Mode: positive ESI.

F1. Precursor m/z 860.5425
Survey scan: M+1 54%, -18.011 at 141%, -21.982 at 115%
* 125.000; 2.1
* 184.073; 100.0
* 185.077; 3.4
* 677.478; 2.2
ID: Best ion formula, uncertain: C46H80NNaO10P+. Another ion of the same compound would help confirm this. (p = 0.74). RT = 278 s Collision energy 30.

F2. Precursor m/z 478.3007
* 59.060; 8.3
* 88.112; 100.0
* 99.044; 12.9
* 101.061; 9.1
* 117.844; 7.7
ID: Fragments with one fitting formula: 99.044 C5H7O2+, 88.112 C5H14N+, 59.060 C2H7N2+. The spectrum may be mixed. RT = 279 s Collision energy 30.

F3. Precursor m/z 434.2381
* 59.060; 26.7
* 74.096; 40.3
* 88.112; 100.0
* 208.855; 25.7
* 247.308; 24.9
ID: Fragments with one fitting formula: 88.112 C5H14N+, 74.096 C4H12N+, 59.060 C2H7N2+. The spectrum may be mixed. RT = 279 s Collision energy 30.

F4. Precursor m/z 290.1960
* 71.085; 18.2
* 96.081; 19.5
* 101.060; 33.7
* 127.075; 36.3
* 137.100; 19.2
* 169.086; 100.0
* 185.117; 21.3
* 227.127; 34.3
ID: Ion C14H28NO5+, likely [M+NH4]+ of C14H24O5; structure open. (p = 0.75) The spectrum may be mixed. RT = 277 s Collision energy 30.
Peaks:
71.085: C5H11+
101.060: C5H9O2+
127.075: C7H11O2+
185.117: C10H17O3+
227.127: C12H19O4+ loss of C2H9NO

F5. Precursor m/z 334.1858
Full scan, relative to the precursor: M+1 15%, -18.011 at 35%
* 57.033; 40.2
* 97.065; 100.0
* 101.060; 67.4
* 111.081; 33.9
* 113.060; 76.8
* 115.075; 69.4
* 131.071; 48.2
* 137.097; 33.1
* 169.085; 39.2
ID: Ion C15H28NO7+, likely [M+NH4]+ of C15H24O7; structure open. (p = 0.79). RT = 278 s Collision energy 30.
Peaks:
57.033: C3H5O+
97.065: C6H9O+
101.060: C5H9O2+
111.081: C7H11O+
113.060: C6H9O2+
115.075: C6H11O2+
131.071: C6H11O3+
137.097: C9H13O+
169.085: C9H13O3+

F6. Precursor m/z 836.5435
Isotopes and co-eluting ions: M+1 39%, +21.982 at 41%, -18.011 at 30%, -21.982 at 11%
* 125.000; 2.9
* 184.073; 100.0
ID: Tentatively CCCc1oc(CCCCCCCCC(=O)OCC(COP(=O)([O-])OCC[N+](C)(C)C)OC(=O)CCCC=CCC=CCC=CCC=CCCCCCO)c(C)c1C or a related isomer (C46H78NO10P, [M+H]+). Class: Glycerophospholipids. (p = 0.52). RT = 278 s Collision energy 30.
Peaks:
184.073: C5H15NO4P+

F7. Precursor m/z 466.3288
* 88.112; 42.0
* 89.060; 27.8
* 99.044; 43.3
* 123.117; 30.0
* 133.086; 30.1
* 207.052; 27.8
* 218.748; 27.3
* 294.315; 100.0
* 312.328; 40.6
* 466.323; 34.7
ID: A weak lead: LPE O-18:1, C23H48NO6P, [M+H]+. (p = 0.66) The spectrum may be mixed. RT = 278 s Collision energy 30.
Peaks:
88.112: C5H14N+
99.044: C5H7O2+
123.117: C9H15+
294.315: C20H40N+

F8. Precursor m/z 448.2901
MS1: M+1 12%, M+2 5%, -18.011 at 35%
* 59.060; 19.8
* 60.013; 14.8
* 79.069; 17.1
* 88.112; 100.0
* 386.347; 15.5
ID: Fragments with one fitting formula: 88.112 C5H14N+, 59.060 C2H7N2+. RT = 278 s Collision energy 30.

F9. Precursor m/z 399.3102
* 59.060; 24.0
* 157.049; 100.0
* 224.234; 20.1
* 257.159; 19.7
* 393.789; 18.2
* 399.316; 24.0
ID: Best ion formula, uncertain: C23H43O5+. A better scan would help confirm this. (p = 0.71) The spectrum may be mixed. RT = 280 s Collision energy 30.
Peaks:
157.049: C7H9O4+

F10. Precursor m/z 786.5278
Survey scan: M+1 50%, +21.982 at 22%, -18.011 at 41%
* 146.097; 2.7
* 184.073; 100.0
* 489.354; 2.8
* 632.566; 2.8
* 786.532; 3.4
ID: Best ion formula, uncertain: C42H77NO10P+. (p = 0.86). RT = 278 s Collision energy 30.
Peaks:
184.073: C5H15NO4P+
786.532: precursor

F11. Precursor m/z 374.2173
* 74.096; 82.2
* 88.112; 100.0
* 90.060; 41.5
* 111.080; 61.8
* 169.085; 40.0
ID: Best ion formula, uncertain: C18H32NO7+. A better scan would help confirm this. (p = 0.83) The spectrum may be mixed. RT = 279 s Collision energy 30.
Peaks:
74.096: C4H12N+
88.112: C5H14N+
111.080: C7H11O+
169.085: C9H13O3+

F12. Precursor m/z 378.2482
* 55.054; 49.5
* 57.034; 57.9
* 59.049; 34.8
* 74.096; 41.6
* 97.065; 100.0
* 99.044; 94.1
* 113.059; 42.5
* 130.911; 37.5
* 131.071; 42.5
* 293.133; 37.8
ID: Best ion formula, uncertain: C18H36NO7+. A better scan would help confirm this. (p = 0.90) The spectrum may be mixed. RT = 278 s Collision energy 30.
Peaks:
55.054: C4H7+
57.034: C3H5O+
59.049: C3H7O+
74.096: C4H12N+
97.065: C6H9O+
99.044: C5H7O2+
113.059: C6H9O2+
131.071: C6H11O3+

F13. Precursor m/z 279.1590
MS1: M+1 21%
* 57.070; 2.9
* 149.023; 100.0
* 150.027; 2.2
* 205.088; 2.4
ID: Ion C16H23O4+, likely [M+H]+ of C16H22O4; structure open. Class: Benzene and substituted derivatives. (p = 0.79). RT = 278 s Collision energy 30.
Ranked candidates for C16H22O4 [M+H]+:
Dibutyl phthalate, CCCCOC(=O)c1ccccc1C(=O)OCCCC, p=0.32
Butyl isobutyl phthalate, CCCCOC(=O)c1ccccc1C(=O)OCC(C)C, p=0.06
Octyl hydrogen phthalate, CCCCCCCCOC(=O)c1ccccc1C(=O)O, p=0.06
Diisobutyl phthalate, CC(C)COC(=O)c1ccccc1C(=O)OCC(C)C, p=0.03
other, p=0.53
Peaks:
149.023: C8H5O3+

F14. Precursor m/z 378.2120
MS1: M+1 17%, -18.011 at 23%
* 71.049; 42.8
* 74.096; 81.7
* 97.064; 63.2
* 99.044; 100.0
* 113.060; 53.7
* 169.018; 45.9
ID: Ion formula C17H32NO8+; adduct and structure open. A better scan would help confirm this. (p = 0.96). RT = 280 s Collision energy 30.
Peaks:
71.049: C4H7O+
97.064: C6H9O+
99.044: C5H7O2+
113.060: C6H9O2+

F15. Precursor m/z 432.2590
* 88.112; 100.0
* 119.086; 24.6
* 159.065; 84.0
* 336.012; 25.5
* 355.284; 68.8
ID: Fragments with one fitting formula: 119.086 C9H11+, 88.112 C5H14N+. The spectrum may be mixed. RT = 279 s Collision energy 30.

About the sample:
Organism: Caenorhabditis elegans
Mass spectrometer: Thermo Orbitrap ID-X Tribrid
Study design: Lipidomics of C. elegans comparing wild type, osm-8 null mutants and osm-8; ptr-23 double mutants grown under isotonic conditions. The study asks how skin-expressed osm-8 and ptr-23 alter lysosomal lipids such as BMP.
Medium: NGM plates with OP50, 51 mM NaCl
Material: whole worms (day 1 adults)
Time: day 1 adult
Genotype: osm-8(dr170) mutant
Method: positive mode lipidomics, C18
Data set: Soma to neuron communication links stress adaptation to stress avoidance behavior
